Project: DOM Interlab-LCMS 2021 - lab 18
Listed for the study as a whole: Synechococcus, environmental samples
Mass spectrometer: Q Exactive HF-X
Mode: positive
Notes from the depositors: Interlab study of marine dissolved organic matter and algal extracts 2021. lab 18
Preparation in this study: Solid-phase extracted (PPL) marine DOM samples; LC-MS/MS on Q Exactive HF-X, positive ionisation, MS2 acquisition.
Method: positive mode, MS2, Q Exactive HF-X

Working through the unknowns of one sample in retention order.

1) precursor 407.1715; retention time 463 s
227.1071[20] C15H15O2+ (C6H12O6 lost);241.1222[19] C16H17O2+ (C5H10O6 lost);269.1172[24] C17H17O3+ (C4H10O5 lost);287.1276[25] C17H19O4+ (C4H8O4 lost)
315.1223[20] C18H19O5+ (C3H8O3 lost);329.1383[23] C19H21O5+ (C2H6O3 lost);346.2008[30];375.1433[26] C20H23O7+ (CH4O lost)
405.1862[21];407.1682[100] precursor
Annotation: Ion C21H27O8+, likely [M+H]+ of C21H26O8; structure open.

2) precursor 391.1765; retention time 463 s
239.1067[21] C16H15O2+ (C5H12O5 lost);271.1332[24] C17H19O3+ (C4H8O4 lost);299.1277[24] C18H19O4+ (C3H8O3 lost);313.1441[27] C19H21O4+ (C2H6O3 lost)
331.1530[31] C19H23O5+ (C2H4O2 lost);357.1091[42];358.1115[54];359.1485[32] C20H23O6+ (CH4O lost)
389.1583[21];391.1743[100] precursor
Annotation: Ion C21H27O7+, likely [M+H]+ of C21H26O7; structure open.
Structure candidates for C21H26O7 [M+H]+, most likely first: Salvinorin B, COC(=O)C1CC(O)C(=O)C2C1(C)CCC1C(=O)OC(c3ccoc3)CC12C (21%) | C=C1CC23CC1(O)CCC2C12CCCC(C(=O)OC)(C(=O)O1)C2C3C(=O)OC (6%) | C=C1CC23CC1(O)CCC2C12C=COC(O1)C(C)(C(=O)OC)C2C3C(=O)OC (4%) | none of these (69%)

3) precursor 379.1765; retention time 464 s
227.1069[39] C15H15O2+ (C5H12O5 lost);241.1226[38] C16H17O2+ (C4H10O5 lost);259.1329[39] C16H19O3+ (C4H8O4 lost);287.1280[39] C17H19O4+ (C3H8O3 lost)
301.1431[47] C18H21O4+ (C2H6O3 lost);319.1535[36] C18H23O5+ (C2H4O2 lost);345.1690[41];347.1478[46] C19H23O6+ (CH4O lost)
377.1574[47];379.1742[100] precursor
Annotation: Ion C20H27O7+, likely [M+H]+ of C20H26O7; structure open.

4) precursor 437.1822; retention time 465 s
299.1280[19] C18H19O4+ (C4H10O5 lost);317.1371[18] C18H21O5+ (C4H8O4 lost);343.1536[18] C20H23O5+ (C2H6O4 lost);359.1482[21] C20H23O6+ (C2H6O3 lost)
387.1430[19] C21H23O7+ (CH6O2 lost);403.1749[18];405.1537[23] C21H25O8+ (CH4O lost);435.1624[34]
435.1993[21];437.1784[100] precursor
Annotation: Best ion formula, uncertain: C22H29O9+.

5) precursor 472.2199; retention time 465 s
193.0861[72] C11H13O3+;203.1066[68] C13H15O2+;231.1013[70] C14H15O3+;241.1223[68] C16H17O2+
257.1171[79] C16H17O3+;261.1117[67] C15H17O4+;299.1274[68];317.1375[71]
377.1579[84];423.1631[100]
Annotation: Best ion formula, uncertain: C22H34NO10+. This spectrum alone may not be enough to confirm it.

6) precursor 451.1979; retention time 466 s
257.1176[18] C16H17O3+ (C7H14O6 lost);295.1333[19];299.1281[20] C18H19O4+ (C5H12O5 lost);359.1487[18] C20H23O6+ (C3H8O3 lost)
373.1655[20] C21H25O6+ (C2H6O3 lost);401.1590[20] C22H25O7+ (CH6O2 lost);419.1695[21] C22H27O8+ (CH4O lost);449.1789[47]
449.2169[21];451.1942[100] precursor
Annotation: Best ion formula, uncertain: C23H31O9+.

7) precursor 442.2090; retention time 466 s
203.1069[47] C13H15O2+;227.1066[47] C15H15O2+;229.1437[100] C12H21O4+;273.1123[44]
287.1264[42];289.1080[44];331.1183[47] C18H19O6+ (C3H13NO3 lost);333.1318[54]
393.1546[67] C20H25O8+ (CH7NO lost);407.1696[43] C21H27O8+ (H2O + NH3 lost)
Annotation: Best ion formula, uncertain: C21H32NO9+.

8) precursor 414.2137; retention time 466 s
161.0963[64] C11H13O+;201.0911[76] C13H13O2+;215.1068[77] C14H15O2+ (C6H17NO6 lost);233.1173[66] C14H17O3+ (C6H15NO5 lost)
257.1172[66];303.1230[65] C17H19O5+ (C3H13NO3 lost);305.1378[83] C17H21O5+ (C3H11NO3 lost);319.1529[82] C18H23O5+ (C2H9NO3 lost)
355.1544[90];365.1593[100] C19H25O7+ (CH7NO lost)
Annotation: Best ion formula, uncertain: C20H32NO8+. A better scan would help confirm this.

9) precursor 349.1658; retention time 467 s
215.1068[37] C14H15O2+ (C5H10O4 lost);229.1224[35] C15H17O2+ (C4H8O4 lost);271.1328[38] C17H19O3+ (C2H6O3 lost);289.1060[33] C16H17O5+ (C3H8O lost)
289.1430[49] C17H21O4+ (C2H4O2 lost);317.1378[46] C18H21O5+ (CH4O lost);331.1536[34] C19H23O5+ (H2O lost);347.1475[35]
347.1846[48];349.1629[100] precursor
Annotation: Ion C19H25O6+, likely [M+H]+ of C19H24O6; structure open.

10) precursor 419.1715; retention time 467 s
253.1218[14] C17H17O2+ (C5H10O6 lost);283.1334[14] C18H19O3+ (C4H8O5 lost);299.1275[16] C18H19O4+ (C4H8O4 lost);313.1430[14] C19H21O4+ (C3H6O4 lost)
341.1389[15] C20H21O5+ (C2H6O3 lost);359.1475[17] C20H23O6+ (C2H4O2 lost);387.1432[20] C21H23O7+ (CH4O lost);417.1530[16]
417.1894[27];419.1684[100] precursor
Annotation: The ion is C22H27O8+.

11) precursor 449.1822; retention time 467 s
269.1172[12] C17H17O3+ (C6H12O6 lost);311.1276[15] C19H19O4+ (C4H10O5 lost);357.1330[10] C20H21O6+ (C3H8O3 lost);371.1476[11] C21H23O6+ (C2H6O3 lost)
389.1595[12] C21H25O7+ (C2H4O2 lost);401.1599[10] C22H25O7+ (CH4O2 lost);419.1701[10] C22H27O8+ (CH2O lost);447.1639[11]
447.2001[19];449.1786[100] precursor
Annotation: Best ion formula, uncertain: C23H29O9+.

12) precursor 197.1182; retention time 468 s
91.0548[26] C7H7+ (C4H10O3 lost);109.1016[35] C8H13+ (C3H4O3 lost);119.0858[25] C9H11+ (C2H6O3 lost);133.1013[86] C10H13+ (CH2O2 + H2O lost)
137.0962[29] C9H13O+ (C2H4O2 lost);151.1119[42] C10H15O+ (CH2O2 lost);161.0962[26] C11H13O+ (2 H2O lost);169.1224[41] C10H17O2+ (CO lost)
181.1224[100];197.1175[60] precursor
Annotation: The ion is C11H17O3+.

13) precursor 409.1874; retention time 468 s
229.1225[50] C15H17O2+ (C6H12O6 lost);243.1379[38] C16H19O2+ (C5H10O6 lost);257.1170[43] C16H17O3+ (C5H12O5 lost);275.1277[36] C16H19O4+ (C5H10O4 lost)
299.1278[43] C18H19O4+ (C3H10O4 lost);317.1369[41];331.1534[48] C19H23O5+ (C2H6O3 lost);359.1494[46] C20H23O6+ (CH6O2 lost)
391.1749[40] C21H27O7+ (H2O lost);409.1842[100] precursor
Annotation: Best ion formula, uncertain: C21H29O8+.

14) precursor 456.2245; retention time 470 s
189.0910[82] C12H13O2+;241.1221[73] C16H17O2+;285.1120[70];303.1225[73]
329.1383[78] C19H21O5+ (C3H13NO4 lost);345.1320[100] C19H21O6+ (C3H13NO3 lost);389.1583[74] C21H25O7+ (CH9NO2 lost);391.1382[73]
407.1370[96];407.1674[99]
Annotation: Best ion formula, uncertain: C22H34NO9+.

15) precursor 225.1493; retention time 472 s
95.0860[12] C7H11+ (C6H10O3 lost);147.1168[11] C11H15+ (C2H6O3 lost);149.0234[13];149.0961[12] C10H13O+ (C3H8O2 lost)
150.0267[10];165.1274[15] C11H17O+ (C2H4O2 lost);183.1380[11] C11H19O2+ (C2H2O lost);193.1223[15] C12H17O2+ (CH4O lost)
197.1536[9] C12H21O2+ (CO lost);225.1484[100] precursor
Annotation: Ion C13H21O3+, likely [M+H]+ of C13H20O3; structure open.
Structure candidates for C13H20O3 [M+H]+, most likely first: Methyl jasmonate, CCC=CCC1C(=O)CCC1CC(=O)OC (45%) | none of these (55%)

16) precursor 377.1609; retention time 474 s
229.1226[26] C15H17O2+ (C5H8O5 lost);243.1017[24] C15H15O3+ (C5H10O4 lost);257.1172[34] C16H17O3+ (C4H8O4 lost);285.1121[27] C17H17O4+ (C3H8O3 lost)
299.1291[26] C18H19O4+ (C2H6O3 lost);317.1377[34] C18H21O5+ (C2H4O2 lost);318.2200[32];345.1325[27] C19H21O6+ (CH4O lost)
346.2377[56];377.1584[100] precursor
Annotation: Ion C20H25O7+, likely [M+H]+ of C20H24O7; structure open.

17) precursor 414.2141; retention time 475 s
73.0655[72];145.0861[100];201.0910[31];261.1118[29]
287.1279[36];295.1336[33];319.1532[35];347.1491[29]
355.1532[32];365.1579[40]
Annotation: By mass alone: 73.0655 C4H9O+.

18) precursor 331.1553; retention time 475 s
140.1071[24];158.1177[51];159.1216[37];176.1282[24]
203.1068[25] C13H15O2+ (C6H8O3 lost);211.1120[22] C15H15O+ (C4H8O4 lost);271.1328[34] C17H19O3+ (C2H4O2 lost);329.1746[23]
329.2516[100];331.1529[77] precursor
Annotation: The ion is C19H23O5+.

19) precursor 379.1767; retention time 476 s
257.1173[17] C16H17O3+ (C4H10O4 lost);259.1333[20] C16H19O3+ (C4H8O4 lost);301.1431[21] C18H21O4+ (C2H6O3 lost);318.2198[30]
319.1522[23];346.2378[100];347.1475[22] C19H23O6+ (CH4O lost);347.2410[18]
377.1574[22];379.1733[46] precursor
Annotation: Best ion formula, uncertain: C20H27O7+.

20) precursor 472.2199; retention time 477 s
109.0652[71] C7H9O+;135.0806[98] C9H11O+;215.1072[71] C14H15O2+;257.1164[76] C16H17O3+
345.1321[100] C19H21O6+ (C3H13NO4 lost);363.1435[71] C19H23O7+ (C3H11NO3 lost);377.1571[85];391.1368[77]
405.1538[74] C21H25O8+ (CH9NO2 lost);423.1662[95] C21H27O9+ (CH7NO lost)
Annotation: Best ion formula, uncertain: C22H34NO10+. This spectrum alone may not be enough to confirm it.

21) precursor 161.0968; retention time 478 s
91.0547[10] C7H7+ (C4H6O lost);105.0703[18] C8H9+ (C3H4O lost);119.0858[14] C9H11+ (C2H2O lost);131.0857[10] C10H11+ (CH2O lost)
133.0649[9] C9H9O+ (C2H4 lost);133.1012[19] C10H13+ (CO lost);143.0856[10] C11H11+ (H2O lost);159.0806[20]
159.1169[24];161.0961[100] precursor
Annotation: The ion is C11H13O+.

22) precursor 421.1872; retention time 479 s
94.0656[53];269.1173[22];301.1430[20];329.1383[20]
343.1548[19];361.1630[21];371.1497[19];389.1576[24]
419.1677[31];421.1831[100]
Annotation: By mass alone: 94.0656 C6H8N+.

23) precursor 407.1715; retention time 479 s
137.0459[34];269.1175[21] C17H17O3+ (C4H10O5 lost);287.1281[21] C17H19O4+ (C4H8O4 lost);315.1228[21] C18H19O5+ (C3H8O3 lost)
329.1381[21] C19H21O5+ (C2H6O3 lost);332.1859[23];374.1964[21];375.1429[27] C20H23O7+ (CH4O lost)
405.1892[21];407.1682[100] precursor
Annotation: Ion C21H27O8+, likely [M+H]+ of C21H26O8; structure open. Likely class: Prenol lipids.
Structure candidates for C21H26O8 [M+H]+, most likely first: Ailantinol A, COC(=O)C(C)C1CC(=O)OC2CC3C(C)=CC(=O)C(O)C3(C)C3C(=O)OCC213 (45%) | COC(=O)CC1C(C)C(=O)OC2CC3C(C)=CC(=O)C(O)C3(C)C3C(=O)OCC213 (3%) | none of these (52%)

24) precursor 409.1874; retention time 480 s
173.0963[27] C12H13O+;257.1174[24] C16H17O3+ (C5H12O5 lost);289.1432[24] C17H21O4+ (C4H8O4 lost);299.1279[28] C18H19O4+ (C3H10O4 lost)
317.1377[31] C18H21O5+ (C3H8O3 lost);331.1529[30] C19H23O5+ (C2H6O3 lost);390.2640[100];391.1740[24] C21H27O7+ (H2O lost)
391.2681[25];409.1839[47] precursor
Annotation: Ion C21H29O8+, likely [M+H]+ of C21H28O8; structure open.

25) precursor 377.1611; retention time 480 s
229.1226[25] C15H17O2+ (C5H8O5 lost);257.1173[31] C16H17O3+ (C4H8O4 lost);271.1333[26] C17H19O3+ (C3H6O4 lost);285.1125[29] C17H17O4+ (C3H8O3 lost)
299.1281[31] C18H19O4+ (C2H6O3 lost);317.1372[38] C18H21O5+ (C2H4O2 lost);345.1321[32] C19H21O6+ (CH4O lost);345.1696[24]
375.1786[24];377.1586[100] precursor
Annotation: Ion C20H25O7+, likely [M+H]+ of C20H24O7; structure open.

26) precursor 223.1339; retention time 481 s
81.0706[17] C6H9+ (C7H10O3 lost);85.0290[43] C4H5O2+ (C9H14O lost);109.1016[18] C8H13+ (C5H6O3 lost);119.0858[17] C9H11+ (C4H8O3 lost)
139.1118[17] C9H15O+ (C4H4O2 lost);163.0755[18] C10H11O2+ (C3H8O lost);163.1118[24] C11H15O+ (C2H4O2 lost);181.1224[17] C11H17O2+ (C2H2O lost)
221.1538[31];223.1329[100] precursor
Annotation: Ion C13H19O3+, likely [M+H]+ of C13H18O3; structure open.

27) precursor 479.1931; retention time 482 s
83.0498[13] C5H7O+;121.0652[13] C8H9O+;133.1014[12] C10H13+;161.0963[12] C11H13O+
325.1441[14] C20H21O4+ (C4H10O6 lost);401.1960[13] C23H29O6+ (CH2O4 lost);403.1753[13] C22H27O7+ (C2H4O3 lost);477.1770[19]
477.2072[17];479.1896[100] precursor
Annotation: Best ion formula, uncertain: C24H31O10+.

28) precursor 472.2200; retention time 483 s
81.0706[87] C6H9+;93.0705[57] C7H9+;95.0860[75] C7H11+;107.0859[49] C8H11+
109.1017[51] C8H13+;121.1015[73] C9H13+;277.2163[58] C18H29O2+ (C4H5NO8 lost);279.2321[100] C18H31O2+ (C4H3NO8 lost)
363.1420[55];423.1652[79] C21H27O9+ (CH7NO lost)
Annotation: Best ion formula, uncertain: C22H34NO10+. This spectrum alone may not be enough to confirm it.

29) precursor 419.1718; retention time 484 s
94.0657[100];173.0962[13] C12H13O+;253.1217[14] C17H17O2+ (C5H10O6 lost);283.1328[14] C18H19O3+ (C4H8O5 lost)
299.1278[14] C18H19O4+ (C4H8O4 lost);359.1478[15] C20H23O6+ (C2H4O2 lost);387.1438[16] C21H23O7+ (CH4O lost);417.1534[14]
417.1900[27];419.1688[95] precursor
Annotation: Ion C22H27O8+, likely [M+H]+ of C22H26O8; structure open.

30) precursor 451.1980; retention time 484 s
313.1437[21] C19H21O4+ (C4H10O5 lost);341.1388[19] C20H21O5+ (C3H10O4 lost);359.1489[18] C20H23O6+ (C3H8O3 lost);373.1645[18] C21H25O6+ (C2H6O3 lost)
401.1591[21] C22H25O7+ (CH6O2 lost);419.1697[19] C22H27O8+ (CH4O lost);433.1858[19] C23H29O8+ (H2O lost);449.1778[38]
449.2154[26];451.1940[100] precursor
Annotation: Best ion formula, uncertain: C23H31O9+.
